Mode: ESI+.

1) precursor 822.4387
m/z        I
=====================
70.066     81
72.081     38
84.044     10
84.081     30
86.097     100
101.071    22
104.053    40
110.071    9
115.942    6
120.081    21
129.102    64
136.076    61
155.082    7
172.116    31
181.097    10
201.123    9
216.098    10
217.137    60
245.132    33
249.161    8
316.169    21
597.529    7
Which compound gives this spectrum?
Fragments with one fitting formula: 136.076 C8H10NO+, 120.081 C8H10N+, 110.071 C5H8N3+, 101.071 C4H9N2O+, 86.097 C5H12N+, 84.081 C5H10N+, 84.044 C4H6NO+, 72.081 C4H10N+, 70.066 C4H8N+. Often a marker: 136.076 (tyrosine immonium), 120.081 (phenylalanine immonium), 86.097 (leucine or isoleucine immonium); isomers are possible. Eluted at 3.7 min.

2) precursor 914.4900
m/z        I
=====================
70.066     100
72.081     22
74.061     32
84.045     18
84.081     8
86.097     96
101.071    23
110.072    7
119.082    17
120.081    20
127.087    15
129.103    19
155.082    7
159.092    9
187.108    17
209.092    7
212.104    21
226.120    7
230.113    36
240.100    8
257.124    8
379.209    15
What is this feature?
Fragments with one fitting formula: 159.092 C10H11N2+, 155.082 C7H11N2O2+, 120.081 C8H10N+, 119.082 C4H11N2O2+, 101.071 C4H9N2O+, 86.097 C5H12N+, 84.081 C5H10N+, 84.045 C4H6NO+, 74.061 C3H8NO+, 72.081 C4H10N+, 70.066 C4H8N+. Often a marker: 120.081 (phenylalanine immonium), 86.097 (leucine or isoleucine immonium), 84.045 (glutamate or glutamine fragment); isomers are possible. Eluted at 3.7 min.

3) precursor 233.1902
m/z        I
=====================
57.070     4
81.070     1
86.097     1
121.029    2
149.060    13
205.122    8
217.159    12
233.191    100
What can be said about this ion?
Best ion formula, uncertain: C16H25O+. Another ion of the same compound would help confirm this. Eluted at 4.5 min.

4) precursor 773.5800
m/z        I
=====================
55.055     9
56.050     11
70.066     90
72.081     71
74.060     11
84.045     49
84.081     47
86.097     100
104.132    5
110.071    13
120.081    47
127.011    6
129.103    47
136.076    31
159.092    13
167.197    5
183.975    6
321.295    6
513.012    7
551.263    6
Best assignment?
Fragments with one fitting formula: 159.092 C10H11N2+, 136.076 C8H10NO+, 120.081 C8H10N+, 110.071 C5H8N3+, 86.097 C5H12N+, 84.081 C5H10N+, 84.045 C4H6NO+, 74.060 C3H8NO+, 72.081 C4H10N+, 70.066 C4H8N+, 56.050 C3H6N+, 55.055 C4H7+. Often a marker: 136.076 (tyrosine immonium), 120.081 (phenylalanine immonium), 86.097 (leucine or isoleucine immonium); isomers are possible. Eluted at 5.1 min.

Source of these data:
Sample origin: Mus musculus
Acquired on: Q Exactive
Material: jejunum
Method: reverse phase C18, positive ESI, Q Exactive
Extract: methanol-water (1:1)
Data set: ABX 3D Mouse Plates 1-16
Keywords: 3DMouse
